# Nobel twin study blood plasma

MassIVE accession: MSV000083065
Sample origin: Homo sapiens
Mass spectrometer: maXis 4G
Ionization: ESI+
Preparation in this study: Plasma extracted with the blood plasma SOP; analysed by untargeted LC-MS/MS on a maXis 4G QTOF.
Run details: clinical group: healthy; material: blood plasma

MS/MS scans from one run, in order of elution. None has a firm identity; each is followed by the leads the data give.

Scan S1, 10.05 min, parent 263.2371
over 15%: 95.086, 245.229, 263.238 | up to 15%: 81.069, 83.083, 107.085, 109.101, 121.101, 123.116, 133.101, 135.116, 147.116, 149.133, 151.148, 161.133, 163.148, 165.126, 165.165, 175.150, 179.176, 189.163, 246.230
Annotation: Composition C18H31O+; not identified further. Class: Fatty Acyls. Possibly formed in the source.
Annotated peaks: 263.238 = C18H31O+ precursor | 165.165 = C12H21+ (loss of C6H10O) | 163.148 = C12H19+ | 161.133 = C12H17+ | 151.148 = C11H19+ | 149.133 = C11H17+ | 135.116 = C10H15+ | 133.101 = C10H13+ | 123.116 = C9H15+ | 121.101 = C9H13+ | 109.101 = C8H13+ | 95.086 = C7H11+ | 81.069 = C6H9+

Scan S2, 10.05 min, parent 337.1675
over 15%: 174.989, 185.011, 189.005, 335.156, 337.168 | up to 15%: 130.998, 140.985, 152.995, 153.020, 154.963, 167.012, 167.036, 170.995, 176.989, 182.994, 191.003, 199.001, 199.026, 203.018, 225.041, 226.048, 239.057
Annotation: Reads as metal adduct ion. A better scan would help confirm this.

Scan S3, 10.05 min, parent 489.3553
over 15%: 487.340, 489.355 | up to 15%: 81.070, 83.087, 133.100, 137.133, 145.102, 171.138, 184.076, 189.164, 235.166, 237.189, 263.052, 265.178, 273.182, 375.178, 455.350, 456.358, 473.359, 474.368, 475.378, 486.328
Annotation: Ion formula probably C28H50NaO5+.

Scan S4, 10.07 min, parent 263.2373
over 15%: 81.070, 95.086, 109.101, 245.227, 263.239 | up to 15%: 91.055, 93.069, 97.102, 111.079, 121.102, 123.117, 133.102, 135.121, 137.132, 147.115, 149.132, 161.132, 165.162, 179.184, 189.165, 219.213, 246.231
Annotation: Precursor loses H2O to 245.227. By mass alone: 161.132 C12H17+, 149.132 C11H17+, 137.132 C10H17+, 123.117 C9H15+, 109.101 C8H13+, 97.102 C7H13+, 81.070 C6H9+.

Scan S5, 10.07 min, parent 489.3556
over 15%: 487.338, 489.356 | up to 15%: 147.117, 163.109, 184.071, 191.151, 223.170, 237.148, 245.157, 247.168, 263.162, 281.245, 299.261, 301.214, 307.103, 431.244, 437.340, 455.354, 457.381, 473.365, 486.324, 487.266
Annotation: Ion formula probably C28H50NaO5+. A better scan would help confirm this.

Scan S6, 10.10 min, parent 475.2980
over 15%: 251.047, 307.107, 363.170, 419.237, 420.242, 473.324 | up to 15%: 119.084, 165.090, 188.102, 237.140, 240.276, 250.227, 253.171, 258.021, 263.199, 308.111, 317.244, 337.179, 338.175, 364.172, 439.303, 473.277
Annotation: Ion formula probably C28H44O4P+.

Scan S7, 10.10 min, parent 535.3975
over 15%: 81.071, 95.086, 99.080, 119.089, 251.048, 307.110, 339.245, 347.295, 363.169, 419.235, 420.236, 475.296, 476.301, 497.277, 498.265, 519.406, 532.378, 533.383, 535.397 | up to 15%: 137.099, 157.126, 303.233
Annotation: Ion formula probably C30H56NaO6+. A better scan would help confirm this. Some main peaks are unassigned, so the spectrum may be mixed.

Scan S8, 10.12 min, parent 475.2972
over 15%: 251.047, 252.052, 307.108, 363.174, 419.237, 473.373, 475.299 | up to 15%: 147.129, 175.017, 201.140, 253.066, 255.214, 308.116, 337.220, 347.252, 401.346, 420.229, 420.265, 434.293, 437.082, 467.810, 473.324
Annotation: Ion formula probably C28H44O4P+.

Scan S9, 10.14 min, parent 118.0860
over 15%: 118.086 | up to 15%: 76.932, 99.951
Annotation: Composition C5H12NO2+; not identified further. A better scan would help confirm this.

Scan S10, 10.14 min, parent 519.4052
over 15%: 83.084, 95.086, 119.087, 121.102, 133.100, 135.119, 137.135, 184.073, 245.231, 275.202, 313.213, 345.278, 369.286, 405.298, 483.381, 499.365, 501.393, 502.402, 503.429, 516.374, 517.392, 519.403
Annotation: By mass alone: 121.102 C9H13+, 95.086 C7H11+.

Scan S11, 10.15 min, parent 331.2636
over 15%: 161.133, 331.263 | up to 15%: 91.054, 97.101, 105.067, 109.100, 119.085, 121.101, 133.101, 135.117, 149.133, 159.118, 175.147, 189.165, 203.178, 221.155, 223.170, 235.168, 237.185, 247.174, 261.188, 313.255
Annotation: Composition C22H35O2+; not identified further. A better scan would help confirm this.

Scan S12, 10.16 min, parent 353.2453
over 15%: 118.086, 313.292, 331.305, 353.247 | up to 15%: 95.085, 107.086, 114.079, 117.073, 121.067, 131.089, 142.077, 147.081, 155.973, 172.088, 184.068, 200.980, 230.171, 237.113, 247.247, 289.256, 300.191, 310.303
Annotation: By mass alone: 118.086 C5H12NO2+, 107.086 C8H11+, 95.085 C7H11+.

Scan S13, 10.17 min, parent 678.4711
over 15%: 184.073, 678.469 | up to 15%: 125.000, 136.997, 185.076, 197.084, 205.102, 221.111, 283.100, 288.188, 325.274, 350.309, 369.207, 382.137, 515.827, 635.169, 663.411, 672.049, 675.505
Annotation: C35H69NO9P+; most likely C35H68NO9P as [M+H]+. No structure assigned. Class: Glycerophospholipids.
Annotated peaks: 678.469 = C35H69NO9P+ precursor | 184.073 = C5H15NO4P+ | 125.000 = C2H6O4P+

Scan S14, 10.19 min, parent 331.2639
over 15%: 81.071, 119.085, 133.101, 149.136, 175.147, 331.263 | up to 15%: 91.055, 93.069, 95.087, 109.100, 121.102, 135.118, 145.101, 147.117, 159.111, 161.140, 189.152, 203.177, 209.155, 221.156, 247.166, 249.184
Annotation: Composition C22H35O2+; not identified further.

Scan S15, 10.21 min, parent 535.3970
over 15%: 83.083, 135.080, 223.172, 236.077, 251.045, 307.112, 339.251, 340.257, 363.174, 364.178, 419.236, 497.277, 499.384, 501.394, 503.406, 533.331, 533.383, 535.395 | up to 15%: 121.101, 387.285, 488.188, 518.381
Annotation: Ion formula probably C30H56NaO6+. A better scan would help confirm this.
